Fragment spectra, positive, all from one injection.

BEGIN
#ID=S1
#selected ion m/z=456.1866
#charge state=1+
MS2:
> 423.1646 | 100
> 363.1436 | 62 [C19H23O7+]
> 391.1386 | 59 [C20H23O8+]
> 409.1488 | 52 [C20H25O9+]
> 441.1750 | 52
> 345.1331 | 41 [C19H21O6+]
> 405.1544 | 39
> 423.1286 | 36
> 395.1697 | 36 [C20H27O8+]
> 377.1594 | 35 [C20H25O7+]
> 331.1174 | 35 [C18H19O6+]
> 441.1388 | 31
> 317.1384 | 31 [C18H21O5+]
> 409.1129 | 29
> 381.1540 | 29 [C19H25O8+]
> 423.2000 | 27
> 363.1074 | 27 [C18H19O8+]
> 373.1285 | 27 [C20H21O7+]
> 303.1226 | 25 [C17H19O5+]
> 335.1122 | 25 [C17H19O7+]
> 349.1281 | 24 [C18H21O7+]
> 391.1023 | 24
> 377.1230 | 22 [C19H21O8+]
> 327.1225 | 21 [C19H19O5+]
> 285.1124 | 21
> 395.1333 | 21 [C19H23O9+]
> 359.1127 | 21 [C19H19O7+]
> 405.1890 | 20
> 381.1184 | 20 [C18H21O9+]
> 299.1281 | 19 [C18H19O4+]
> 317.1018 | 18
> 287.1277 | 16 [C17H19O4+]
> 271.0963 | 16
> 219.1013 | 16 [C13H15O3+]
> 313.1071 | 16 [C18H17O5+]
> 259.0965 | 16 [C15H15O4+]
END
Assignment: Best ion formula, uncertain: C21H30NO10+. (p = 0.52). Elutes at 5.9 min.

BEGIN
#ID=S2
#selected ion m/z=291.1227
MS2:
> 291.1224 | 100 [C16H19O5+ precursor]
> 231.1015 | 73 [C14H15O3+]
> 224.0998 | 51
> 203.1065 | 50 [C13H15O2+]
> 185.0959 | 43 [C13H13O+]
> 157.1011 | 42 [C12H13+]
> 245.1171 | 40 [C15H17O3+]
> 143.0853 | 38 [C11H11+]
> 189.0909 | 38 [C12H13O2+]
> 213.0909 | 38 [C14H13O2+]
> 217.0858 | 38 [C13H13O3+]
> 231.1377 | 37
> 171.0802 | 35 [C12H11O+]
> 231.0651 | 32 [C13H11O4+]
> 217.1223 | 32 [C14H17O2+]
> 171.1167 | 31 [C13H15+]
> 259.0966 | 31 [C15H15O4+]
> 273.1119 | 29 [C16H17O4+]
> 173.0960 | 28 [C12H13O+]
> 273.1484 | 27
> 199.0751 | 25 [C13H11O2+]
> 147.0802 | 25 [C10H11O+]
> 175.0752 | 24 [C11H11O2+]
> 199.1116 | 24 [C14H15O+]
> 131.0853 | 24 [C10H11+]
> 203.0702 | 24 [C12H11O3+]
> 259.1155 | 23
> 187.1115 | 23 [C13H15O+]
> 159.0803 | 22 [C11H11O+]
> 175.1116 | 22 [C12H15O+]
> 145.1010 | 22 [C11H13+]
> 161.0960 | 20 [C11H13O+]
> 105.0697 | 20 [C8H9+]
> 245.1536 | 20
> 119.0853 | 20 [C9H11+]
> 213.1273 | 19 [C15H17O+]
END
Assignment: Ion C16H19O5+, likely [M+H]+ of C16H18O5; structure open. (p = 0.85). Elutes at 5.8 min.

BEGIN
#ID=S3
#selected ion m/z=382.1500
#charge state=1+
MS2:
> 382.1496 | 100 [C18H24NO8+ precursor]
> 364.1400 | 50
> 350.1235 | 47 [C17H20NO7+]
> 347.1489 | 35
> 365.1598 | 35
> 347.1125 | 31 [C18H19O7+]
> 365.1230 | 31 [C18H21O8+]
> 332.1131 | 26 [C17H18NO6+]
> 364.1758 | 25
> 336.1451 | 25
> 322.1288 | 25 [C16H20NO6+]
> 301.1434 | 24
> 329.1381 | 23
> 304.1188 | 20
> 319.1537 | 20
> 319.1174 | 19 [C17H19O6+]
> 290.1023 | 18 [C15H16NO5+]
> 308.1129 | 14 [C15H18NO6+]
> 350.1605 | 13
> 201.0907 | 12 [C13H13O2+]
> 346.1301 | 12
> 272.0916 | 12 [C15H14NO4+]
> 301.1060 | 11 [C17H17O5+]
> 283.1328 | 11
> 276.1237 | 11
> 215.1064 | 10 [C14H15O2+]
> 110.0598 | 10 [C6H8NO+]
> 290.1388 | 10 [C16H20NO4+]
> 273.1120 | 10 [C16H17O4+]
> 259.1329 | 10 [C16H19O3+]
> 220.0964 | 9 [C12H14NO3+]
> 280.1180 | 9 [C14H18NO5+]
> 287.0911 | 9 [C16H15O5+]
> 262.1075 | 9 [C14H16NO4+]
> 173.0959 | 9 [C12H13O+]
> 261.1124 | 9 [C15H17O4+]
END
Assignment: The ion is C18H24NO8+. (p = 0.97). Elutes at 4.6 min.

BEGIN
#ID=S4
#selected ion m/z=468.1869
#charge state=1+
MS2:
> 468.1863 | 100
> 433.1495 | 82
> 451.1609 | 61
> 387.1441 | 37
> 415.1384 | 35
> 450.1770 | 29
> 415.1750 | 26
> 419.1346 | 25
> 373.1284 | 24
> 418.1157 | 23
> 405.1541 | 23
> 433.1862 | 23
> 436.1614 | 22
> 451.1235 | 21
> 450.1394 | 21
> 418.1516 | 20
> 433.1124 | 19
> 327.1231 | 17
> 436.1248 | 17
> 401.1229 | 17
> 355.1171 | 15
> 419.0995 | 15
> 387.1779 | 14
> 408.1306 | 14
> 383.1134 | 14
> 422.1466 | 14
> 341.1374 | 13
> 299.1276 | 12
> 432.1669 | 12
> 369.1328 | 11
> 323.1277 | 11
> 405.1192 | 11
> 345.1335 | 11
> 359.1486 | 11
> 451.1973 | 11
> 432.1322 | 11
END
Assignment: The ion is C22H30NO10+. Elutes at 4.6 min.

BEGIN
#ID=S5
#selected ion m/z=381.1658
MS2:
> 381.1651 | 100 [C18H25N2O7+ precursor]
> 349.1390 | 87 [C17H21N2O6+]
> 363.1558 | 72
> 317.1380 | 39
> 243.1013 | 39 [C15H15O3+]
> 335.1489 | 38
> 138.0548 | 37 [C7H8NO2+]
> 229.0856 | 36 [C14H13O3+]
> 257.1169 | 36 [C16H17O3+]
> 303.1223 | 35 [C17H19O5+]
> 229.1221 | 34 [C15H17O2+]
> 331.1289 | 32 [C17H19N2O5+]
> 345.1336 | 31
> 215.1064 | 30 [C14H15O2+]
> 285.1118 | 29 [C17H17O4+]
> 337.1754 | 29 [C17H25N2O5+]
> 275.0912 | 29 [C15H15O5+]
> 201.0908 | 28 [C13H13O2+]
> 261.1118 | 28 [C15H17O4+]
> 275.1274 | 27 [C16H19O4+]
> 335.1118 | 26 [C17H19O7+]
> 189.0908 | 26 [C12H13O2+]
> 247.0963 | 26 [C14H15O4+]
> 303.0860 | 25 [C16H15O6+]
> 203.1062 | 25 [C13H15O2+]
> 289.1067 | 24 [C16H17O5+]
> 299.1028 | 24 [C16H15N2O4+]
> 257.0805 | 23 [C15H13O4+]
> 231.1015 | 23 [C14H15O3+]
> 215.0702 | 23 [C13H11O3+]
> 217.0856 | 22 [C13H13O3+]
> 173.0960 | 22 [C12H13O+]
> 175.0752 | 22 [C11H11O2+]
> 199.0751 | 21 [C13H11O2+]
> 233.0804 | 21 [C13H13O4+]
> 205.0855 | 21 [C12H13O3+]
END
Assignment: Best ion formula, uncertain: C18H25N2O7+. A better scan would help confirm this. (p = 0.74). Elutes at 4.8 min.

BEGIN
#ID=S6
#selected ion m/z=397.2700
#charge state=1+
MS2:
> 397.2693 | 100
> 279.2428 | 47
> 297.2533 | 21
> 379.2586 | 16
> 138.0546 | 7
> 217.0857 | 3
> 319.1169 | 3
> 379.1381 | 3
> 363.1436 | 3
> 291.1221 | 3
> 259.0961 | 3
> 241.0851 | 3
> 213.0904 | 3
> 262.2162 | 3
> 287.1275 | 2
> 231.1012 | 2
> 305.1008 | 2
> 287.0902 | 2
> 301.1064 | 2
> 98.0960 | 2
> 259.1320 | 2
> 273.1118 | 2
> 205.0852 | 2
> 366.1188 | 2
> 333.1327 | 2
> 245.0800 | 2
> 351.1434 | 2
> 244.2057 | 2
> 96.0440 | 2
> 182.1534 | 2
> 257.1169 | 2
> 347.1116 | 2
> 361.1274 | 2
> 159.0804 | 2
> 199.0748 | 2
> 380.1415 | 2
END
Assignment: Losses from the precursor: H2O to 379.2586. Ranked ion formulas (unconfirmed): C21H37N2O5+ (score 0.95, explains 56%). If right, neutral C21H36N2O5, [M+H]+. Assuming C21H37N2O5+: peaks explained: 379.2586 C21H35N2O4+, 297.2533 C17H33N2O2+, 279.2428 C17H31N2O+, 262.2162 C17H28NO+, 244.2057 C17H26N+, 217.0857 C13H13O3+, 213.0904 C14H13O2+, 205.0852 C12H13O3+, 182.1534 C11H20NO+, 159.0804 C11H11O+, 138.0546 C7H8NO2+, 98.0960 C6H12N+, 96.0440 C5H6NO+. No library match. Elutes at 5.3 min.

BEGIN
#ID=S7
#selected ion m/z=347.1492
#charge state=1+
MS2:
> 347.1497 | 100 [C19H23O6+ precursor]
> 315.0970 | 48
> 287.1276 | 43 [C17H19O4+]
> 301.1431 | 39 [C18H21O4+]
> 241.1222 | 39 [C16H17O2+]
> 241.0857 | 38 [C15H13O3+]
> 213.0907 | 38 [C14H13O2+]
> 329.1388 | 37 [C19H21O5+]
> 269.1169 | 33 [C17H17O3+]
> 227.1065 | 33 [C15H15O2+]
> 255.1012 | 32 [C16H15O3+]
> 283.1328 | 28 [C18H19O3+]
> 199.1114 | 28 [C14H15O+]
> 273.1119 | 28 [C16H17O4+]
> 315.1209 | 26
> 255.1376 | 26 [C17H19O2+]
> 287.0910 | 25 [C16H15O5+]
> 223.1115 | 23 [C16H15O+]
> 185.0956 | 22 [C13H13O+]
> 157.1010 | 22 [C12H13+]
> 245.1167 | 21 [C15H17O3+]
> 259.1325 | 21 [C16H19O3+]
> 243.1012 | 21 [C15H15O3+]
> 269.0804 | 21 [C16H13O4+]
> 301.1071 | 20 [C17H17O5+]
> 227.0700 | 19 [C14H11O3+]
> 259.0963 | 19 [C15H15O4+]
> 199.0754 | 19 [C13H11O2+]
> 173.0959 | 19 [C12H13O+]
> 229.1218 | 19 [C15H17O2+]
> 171.1168 | 18 [C13H15+]
> 329.1018 | 18
> 159.0801 | 18 [C11H11O+]
> 171.0802 | 18 [C12H11O+]
> 213.1271 | 18 [C15H17O+]
> 215.1063 | 17 [C14H15O2+]
END
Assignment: Ion C19H23O6+, likely [M+H]+ of C19H22O6; structure open. (p = 0.86). Elutes at 5.2 min.

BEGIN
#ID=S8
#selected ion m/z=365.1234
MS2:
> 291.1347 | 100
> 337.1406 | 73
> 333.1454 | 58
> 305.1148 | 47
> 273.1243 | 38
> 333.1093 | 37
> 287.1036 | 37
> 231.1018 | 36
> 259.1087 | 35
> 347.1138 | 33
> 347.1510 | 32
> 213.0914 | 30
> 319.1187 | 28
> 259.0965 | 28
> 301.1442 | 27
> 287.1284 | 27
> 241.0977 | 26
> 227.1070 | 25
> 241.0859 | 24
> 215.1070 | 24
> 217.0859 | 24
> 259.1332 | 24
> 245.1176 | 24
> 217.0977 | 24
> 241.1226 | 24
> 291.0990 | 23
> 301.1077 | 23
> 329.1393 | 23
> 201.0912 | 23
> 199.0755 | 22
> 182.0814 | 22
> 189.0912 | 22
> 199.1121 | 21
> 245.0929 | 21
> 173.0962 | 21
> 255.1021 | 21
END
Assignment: Best ion formula, uncertain: C18H21O8+. Elutes at 4.6 min.

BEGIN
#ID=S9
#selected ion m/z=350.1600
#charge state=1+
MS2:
> 319.1286 | 100
> 245.1169 | 46 [C15H17O3+]
> 231.1013 | 44 [C14H15O3+]
> 291.1346 | 42
> 227.1066 | 39 [C15H15O2+]
> 245.0805 | 39 [C14H13O4+]
> 333.1459 | 38
> 273.1118 | 37 [C16H17O4+]
> 217.0856 | 36 [C13H13O3+]
> 259.0962 | 34 [C15H15O4+]
> 301.1185 | 32
> 287.1277 | 30 [C17H19O4+]
> 173.0959 | 30 [C12H13O+]
> 305.1384 | 30 [C17H21O5+]
> 189.0909 | 29 [C12H13O2+]
> 185.0958 | 29 [C13H13O+]
> 187.1115 | 29 [C13H15O+]
> 203.1065 | 28 [C13H15O2+]
> 259.1326 | 28 [C16H19O3+]
> 175.0752 | 28 [C11H11O2+]
> 333.0967 | 26
> 199.1116 | 26 [C14H15O+]
> 217.1222 | 26 [C14H17O2+]
> 315.1225 | 25 [C18H19O5+]
> 334.1282 | 25 [C17H20NO6+]
> 201.0909 | 25 [C13H13O2+]
> 171.0804 | 25 [C12H11O+]
> 215.1065 | 24 [C14H15O2+]
> 159.0803 | 24 [C11H11O+]
> 333.1328 | 24 [C18H21O6+]
> 199.0751 | 24 [C13H11O2+]
> 203.0701 | 24 [C12H11O3+]
> 213.0908 | 23 [C14H13O2+]
> 161.0959 | 23 [C11H13O+]
> 305.1014 | 23 [C16H17O6+]
> 109.0645 | 23 [C7H9O+]
END
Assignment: The ion is C18H24NO6+. (p = 0.99). Elutes at 4.3 min.

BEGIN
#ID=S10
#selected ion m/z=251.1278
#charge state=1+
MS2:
> 191.0338 | 100
> 251.1275 | 94 [C14H19O4+ precursor]
> 237.0391 | 78
> 191.1065 | 68 [C12H15O2+]
> 191.0701 | 57 [C11H11O3+]
> 177.0909 | 49 [C11H13O2+]
> 219.1014 | 45 [C13H15O3+]
> 149.0960 | 42 [C10H13O+]
> 163.0753 | 42 [C10H11O2+]
> 131.0855 | 34 [C10H11+]
> 173.0960 | 34 [C12H13O+]
> 145.1011 | 34 [C11H13+]
> 135.0804 | 34 [C9H11O+]
> 205.1222 | 33 [C13H17O2+]
> 135.0440 | 30 [C8H7O2+]
> 145.0648 | 30 [C10H9O+]
> 121.0647 | 30 [C8H9O+]
> 233.1171 | 29 [C14H17O3+]
> 111.0440 | 29 [C6H7O2+]
> 209.1171 | 28 [C12H17O3+]
> 105.0698 | 28 [C8H9+]
> 159.0804 | 27 [C11H11O+]
> 119.0490 | 24 [C8H7O+]
> 107.0855 | 24 [C8H11+]
> 81.0698 | 24 [C6H9+]
> 163.1116 | 24 [C11H15O+]
> 117.0698 | 23 [C9H9+]
> 167.1066 | 23 [C10H15O2+]
> 119.0854 | 23 [C9H11+]
> 95.0490 | 22 [C6H7O+]
> 149.0596 | 21 [C9H9O2+]
> 147.0804 | 21 [C10H11O+]
> 205.0858 | 21 [C12H13O3+]
> 91.0541 | 21 [C7H7+]
> 177.0545 | 21 [C10H9O3+]
> 93.0697 | 21 [C7H9+]
END
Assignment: The ion is C14H19O4+. (p = 1.00). Elutes at 5.9 min.

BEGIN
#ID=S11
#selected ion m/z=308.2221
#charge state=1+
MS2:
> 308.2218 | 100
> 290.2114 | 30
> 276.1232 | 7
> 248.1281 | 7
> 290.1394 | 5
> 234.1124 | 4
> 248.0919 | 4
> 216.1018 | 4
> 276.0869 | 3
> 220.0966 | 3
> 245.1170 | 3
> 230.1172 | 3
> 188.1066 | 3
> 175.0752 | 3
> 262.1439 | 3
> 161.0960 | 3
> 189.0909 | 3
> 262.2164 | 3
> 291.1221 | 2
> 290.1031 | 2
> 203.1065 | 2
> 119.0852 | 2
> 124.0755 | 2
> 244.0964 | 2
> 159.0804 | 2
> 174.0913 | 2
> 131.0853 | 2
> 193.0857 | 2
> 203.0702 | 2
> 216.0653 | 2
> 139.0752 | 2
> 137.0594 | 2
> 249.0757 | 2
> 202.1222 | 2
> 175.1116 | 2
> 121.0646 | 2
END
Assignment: Ion C18H30NO3+, likely [M+H]+ of C18H29NO3; structure open. Elutes at 5.6 min.

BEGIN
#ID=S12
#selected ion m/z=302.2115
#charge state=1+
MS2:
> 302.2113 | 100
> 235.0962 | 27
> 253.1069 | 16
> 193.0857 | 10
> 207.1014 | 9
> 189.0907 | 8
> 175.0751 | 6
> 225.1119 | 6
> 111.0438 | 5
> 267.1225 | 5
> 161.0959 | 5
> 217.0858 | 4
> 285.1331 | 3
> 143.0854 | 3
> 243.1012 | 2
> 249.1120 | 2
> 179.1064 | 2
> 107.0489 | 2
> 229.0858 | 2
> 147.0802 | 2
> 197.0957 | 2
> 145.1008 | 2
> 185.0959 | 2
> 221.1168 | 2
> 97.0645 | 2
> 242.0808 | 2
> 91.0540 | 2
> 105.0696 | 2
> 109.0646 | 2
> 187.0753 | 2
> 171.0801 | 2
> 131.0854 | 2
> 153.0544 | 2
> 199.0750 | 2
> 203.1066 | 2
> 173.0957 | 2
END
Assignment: By mass alone: 145.1008 C11H13+, 143.0854 C11H11+, 131.0854 C10H11+, 111.0438 C6H7O2+, 109.0646 C7H9O+, 107.0489 C7H7O+, 105.0696 C8H9+, 97.0645 C6H9O+, 91.0540 C7H7+. Formula: undetermined. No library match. Elutes at 4.9 min.

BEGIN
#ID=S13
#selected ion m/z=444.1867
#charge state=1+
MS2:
> 117.0545 | 100 [C5H9O3+]
> 161.0808 | 11 [C7H13O4+]
> 409.1501 | 8
> 427.1602 | 4 [C20H27O10+]
> 363.1442 | 4
> 349.1287 | 4
> 391.1396 | 4
> 377.1239 | 3
> 381.1552 | 3
> 331.1181 | 3
> 409.1142 | 3
> 395.1341 | 3
> 303.1231 | 2
> 249.1335 | 2
END
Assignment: Ion C20H30NO10+, likely [M+NH4]+ of C20H26O10; structure open. (p = 0.86). Elutes at 5.0 min.

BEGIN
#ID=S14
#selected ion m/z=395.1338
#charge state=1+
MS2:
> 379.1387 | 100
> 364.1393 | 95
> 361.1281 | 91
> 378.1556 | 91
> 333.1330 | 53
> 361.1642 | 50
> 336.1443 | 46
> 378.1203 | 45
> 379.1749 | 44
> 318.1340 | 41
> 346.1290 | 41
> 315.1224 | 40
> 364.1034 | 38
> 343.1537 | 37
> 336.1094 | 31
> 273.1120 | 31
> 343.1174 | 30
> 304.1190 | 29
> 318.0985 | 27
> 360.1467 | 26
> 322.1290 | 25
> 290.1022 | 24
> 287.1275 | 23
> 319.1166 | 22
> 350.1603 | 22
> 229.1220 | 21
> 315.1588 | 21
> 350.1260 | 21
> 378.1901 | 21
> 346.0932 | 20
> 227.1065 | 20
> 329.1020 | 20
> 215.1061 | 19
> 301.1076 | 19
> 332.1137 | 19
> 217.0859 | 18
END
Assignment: The ion is C19H23O9+. A better scan would help confirm this. Elutes at 4.6 min.

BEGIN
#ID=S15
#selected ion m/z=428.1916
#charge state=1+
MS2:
> 410.2269 | 100
> 393.1543 | 98 [C20H25O8+]
> 411.1646 | 74 [C20H27O9+]
> 379.1385 | 55 [C19H23O8+]
> 365.1592 | 43 [C19H25O7+]
> 333.1328 | 42 [C18H21O6+]
> 361.1281 | 41 [C19H21O7+]
> 347.1485 | 38 [C19H23O6+]
> 375.1438 | 35 [C20H23O7+]
> 315.1227 | 32 [C18H19O5+]
> 287.1278 | 30 [C17H19O4+]
> 411.1284 | 27
> 393.1180 | 27
> 393.1891 | 25
> 351.1436 | 24 [C18H23O7+]
> 319.1176 | 23 [C17H19O6+]
> 428.1917 | 23 [C20H30NO9+ precursor]
> 273.1121 | 23
> 301.1070 | 23 [C17H17O5+]
> 375.1799 | 22
> 329.1382 | 20 [C19H21O5+]
> 365.1237 | 20
> 378.1909 | 20
> 305.1385 | 19 [C17H21O5+]
> 379.1025 | 19
> 343.1177 | 18 [C19H19O6+]
> 259.0961 | 17
> 396.1637 | 17 [C19H26NO8+]
> 333.0963 | 17 [C17H17O7+]
> 245.1171 | 16 [C15H17O3+]
> 347.1126 | 16 [C18H19O7+]
> 337.1281 | 16 [C17H21O7+]
> 269.1165 | 14 [C17H17O3+]
> 291.1225 | 14 [C16H19O5+]
> 261.1120 | 14 [C15H17O4+]
> 259.1328 | 13 [C16H19O3+]
END
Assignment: Ion C20H30NO9+, likely [M+NH4]+ of C20H26O9; structure open. (p = 0.96). Elutes at 5.8 min.

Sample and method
Acquired on: Orbitrap Fusion Lumos
Run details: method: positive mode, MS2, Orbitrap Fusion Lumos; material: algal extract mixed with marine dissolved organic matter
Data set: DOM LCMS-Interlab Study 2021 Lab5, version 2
